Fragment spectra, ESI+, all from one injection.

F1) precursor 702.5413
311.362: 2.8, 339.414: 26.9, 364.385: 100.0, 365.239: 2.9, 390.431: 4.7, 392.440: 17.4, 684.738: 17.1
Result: Best ion formula, uncertain: C39H77NO7P+. A better scan would help confirm this. Much of the strong signal is not assigned to this ion. It comes off at 3552 s.

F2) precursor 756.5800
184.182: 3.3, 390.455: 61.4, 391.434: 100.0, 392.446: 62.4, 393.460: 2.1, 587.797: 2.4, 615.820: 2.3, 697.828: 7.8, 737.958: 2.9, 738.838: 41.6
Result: Best ion formula, uncertain: C43H81NO7P+. What was isolated is the M+2 isotope of that ion. It comes off at 3553 s.

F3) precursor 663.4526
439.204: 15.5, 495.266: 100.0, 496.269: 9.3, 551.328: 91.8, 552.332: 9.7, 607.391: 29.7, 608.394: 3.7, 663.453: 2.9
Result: Likely Tris(2,4-di-tert-butylphenyl)phosphate, CC(C)(C)c1ccc(OP(=O)(Oc2ccc(C(C)(C)C)cc2C(C)(C)C)Oc2ccc(C(C)(C)C)cc2C(C)(C)C)c(C(C)(C)C)c1 or a close isomer (C42H63O4P, [M+H]+). It comes off at 3556 s.
Possible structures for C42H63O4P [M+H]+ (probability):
Tris(2,4-di-tert-butylphenyl)phosphate, CC(C)(C)c1ccc(OP(=O)(Oc2ccc(C(C)(C)C)cc2C(C)(C)C)Oc2ccc(C(C)(C)C)cc2C(C)(C)C)c(C(C)(C)C)c1: 0.42
not listed: 0.58
Peaks:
439.204 C26H32O4P+
495.266 C30H40O4P+ (C12H24 lost)
551.328 C34H48O4P+ (C8H16 lost)
607.391 C38H56O4P+ (C4H8 lost)
663.453 C42H64O4P+ (precursor)

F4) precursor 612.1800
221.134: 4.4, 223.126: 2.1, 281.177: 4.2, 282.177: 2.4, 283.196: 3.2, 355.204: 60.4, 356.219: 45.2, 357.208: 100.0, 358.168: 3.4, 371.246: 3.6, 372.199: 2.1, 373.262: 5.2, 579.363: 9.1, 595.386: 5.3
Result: Reads as siloxane background ion. A better scan would help confirm this. It comes off at 3559 s.

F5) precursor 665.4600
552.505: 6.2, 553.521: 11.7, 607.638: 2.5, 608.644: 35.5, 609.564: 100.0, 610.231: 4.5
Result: Best ion formula, uncertain: C42H64O4P+. What was isolated is the M+2 isotope of that ion. It comes off at 3559 s.

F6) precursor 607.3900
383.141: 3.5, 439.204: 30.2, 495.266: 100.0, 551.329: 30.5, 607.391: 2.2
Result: Ion C38H56O4P+, likely [M+H]+ of C38H55O4P; structure open. It comes off at 3560 s.
Possible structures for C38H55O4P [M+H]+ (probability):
CC(C)(C)c1ccc(OP(=O)(Oc2ccc(C(C)(C)C)cc2C(C)(C)C)Oc2ccc(C(C)(C)C)cc2C(C)(C)C)cc1 (in silico): 0.16
(2-tert-butylphenyl) bis(2,4-ditert-butylphenyl) phosphate, CC(C)(C)c1ccc(OP(=O)(Oc2ccccc2C(C)(C)C)Oc2ccc(C(C)(C)C)cc2C(C)(C)C)c(C(C)(C)C)c1: 0.04
not listed: 0.80
Peaks:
439.204 C26H32O4P+ (C12H24 lost)
495.266 C30H40O4P+ (C8H16 lost)
551.329 C34H48O4P+ (C4H8 lost)
607.391 C38H56O4P+ (precursor)

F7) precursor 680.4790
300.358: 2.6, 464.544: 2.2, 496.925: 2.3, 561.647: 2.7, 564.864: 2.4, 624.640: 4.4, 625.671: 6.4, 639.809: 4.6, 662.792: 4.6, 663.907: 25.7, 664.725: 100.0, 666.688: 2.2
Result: Best ion formula, uncertain: C42H67NO4P+. Another ion of the same compound would help confirm this. Much of the strong signal is not assigned to this ion. It comes off at 3562 s.

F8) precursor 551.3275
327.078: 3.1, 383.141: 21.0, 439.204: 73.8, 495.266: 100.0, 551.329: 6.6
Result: Ion C34H48O4P+, likely [M+H]+ of C34H47O4P; structure open. It comes off at 3564 s.
Possible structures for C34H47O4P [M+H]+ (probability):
bis(2,4-ditert-butylphenyl) phenyl phosphate, CC(C)(C)c1ccc(OP(=O)(Oc2ccccc2)Oc2ccc(C(C)(C)C)cc2C(C)(C)C)c(C(C)(C)C)c1: 0.28
CC(C)(C)c1ccc(OP(=O)(Oc2ccc(C(C)(C)C)cc2)Oc2ccc(C(C)(C)C)cc2C(C)(C)C)cc1 (in silico): 0.03
not listed: 0.69
Peaks:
383.141 C22H24O4P+ (C12H24 lost)
439.204 C26H32O4P+ (C8H16 lost)
495.266 C30H40O4P+ (C4H8 lost)
551.329 C34H48O4P+ (precursor)

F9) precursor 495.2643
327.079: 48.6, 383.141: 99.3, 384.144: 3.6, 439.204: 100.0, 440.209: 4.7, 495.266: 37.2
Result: Tentatively tris(4-tert-butylphenyl) phosphate, CC(C)(C)c1ccc(OP(=O)(Oc2ccc(C(C)(C)C)cc2)Oc2ccc(C(C)(C)C)cc2)cc1 (C30H39O4P, [M+H]+). Class: Organic phosphoric acids and derivatives. It comes off at 3564 s.
Possible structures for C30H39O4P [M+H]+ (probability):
tris(4-tert-butylphenyl) phosphate, CC(C)(C)c1ccc(OP(=O)(Oc2ccc(C(C)(C)C)cc2)Oc2ccc(C(C)(C)C)cc2)cc1: 0.54
Tris(tert-butylphenyl) phosphate, CC(C)(C)c1ccccc1OP(=O)(Oc1ccccc1C(C)(C)C)Oc1ccccc1C(C)(C)C: 0.09
tris[4-(2-methylpropyl)phenyl] phosphate, CC(C)Cc1ccc(OP(=O)(Oc2ccc(CC(C)C)cc2)Oc2ccc(CC(C)C)cc2)cc1: 0.06
not listed: 0.31
Peaks:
327.079 C18H16O4P+ (C12H24 lost)
383.141 C22H24O4P+ (C8H16 lost)
439.204 C26H32O4P+ (C4H8 lost)
495.266 C30H40O4P+ (precursor)

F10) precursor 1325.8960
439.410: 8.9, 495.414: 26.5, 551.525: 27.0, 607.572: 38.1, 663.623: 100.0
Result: Best ion formula, uncertain: C84H127O8P2+. Another ion of the same compound would help confirm this. Much of the strong signal is not assigned to this ion. It comes off at 3566 s.

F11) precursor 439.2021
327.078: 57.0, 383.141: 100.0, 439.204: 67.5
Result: Ion C26H32O4P+, likely [M+H]+ of C26H31O4P; structure open. It comes off at 3568 s.
Possible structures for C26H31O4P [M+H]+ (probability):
bis(4-tert-butylphenyl) phenyl phosphate, CC(C)(C)c1ccc(OP(=O)(Oc2ccccc2)Oc2ccc(C(C)(C)C)cc2)cc1: 0.30
bis(2-tert-butylphenyl) phenyl phosphate, CC(C)(C)c1ccccc1OP(=O)(Oc1ccccc1)Oc1ccccc1C(C)(C)C: 0.12
(2,4-ditert-butylphenyl) diphenyl phosphate, CC(C)(C)c1ccc(OP(=O)(Oc2ccccc2)Oc2ccccc2)c(C(C)(C)C)c1: 0.03
not listed: 0.55
Peaks:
327.078 C18H16O4P+ (C8H16 lost)
383.141 C22H24O4P+ (C4H8 lost)
439.204 C26H32O4P+ (precursor)

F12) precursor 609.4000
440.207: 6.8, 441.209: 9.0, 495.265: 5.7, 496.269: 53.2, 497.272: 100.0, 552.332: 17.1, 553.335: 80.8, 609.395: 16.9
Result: Candidate ion formulas, none certain: C34H57O9+ (78% of fragment height). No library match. It comes off at 3569 s.

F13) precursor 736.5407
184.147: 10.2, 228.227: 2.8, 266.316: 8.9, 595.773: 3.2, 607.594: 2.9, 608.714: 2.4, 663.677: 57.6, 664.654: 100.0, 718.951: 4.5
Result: Best ion formula, uncertain: C51H71NNaO+. A better scan would help confirm this. Much of the strong signal is not assigned to this ion. It comes off at 3581 s.

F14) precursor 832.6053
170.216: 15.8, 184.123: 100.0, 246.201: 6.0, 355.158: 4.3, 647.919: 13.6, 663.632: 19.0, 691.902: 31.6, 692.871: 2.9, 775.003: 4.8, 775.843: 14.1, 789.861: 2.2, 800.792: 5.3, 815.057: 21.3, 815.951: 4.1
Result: Best ion formula, uncertain: C45H87NO10P+. It comes off at 3587 s.

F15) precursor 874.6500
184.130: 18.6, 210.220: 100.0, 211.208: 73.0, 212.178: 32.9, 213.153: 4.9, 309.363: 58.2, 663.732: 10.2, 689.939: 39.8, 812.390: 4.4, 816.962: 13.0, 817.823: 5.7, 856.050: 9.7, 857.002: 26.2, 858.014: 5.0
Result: Best ion formula, uncertain: C48H93NO10P+. A better scan would help confirm this. Much of the strong signal is not assigned to this ion. It comes off at 3587 s.

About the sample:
Source: Homo sapiens
MS platform: LTQ Orbitrap Velos
Study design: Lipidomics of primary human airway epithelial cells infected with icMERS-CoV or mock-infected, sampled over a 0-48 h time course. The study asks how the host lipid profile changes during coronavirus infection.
Sample: method: lipidomics LC-MS/MS positive mode, HSS T3 column, LTQ Orbitrap Velos; treatment: mock infection; material: primary human airway epithelial cells; time: 12 h
Dataset: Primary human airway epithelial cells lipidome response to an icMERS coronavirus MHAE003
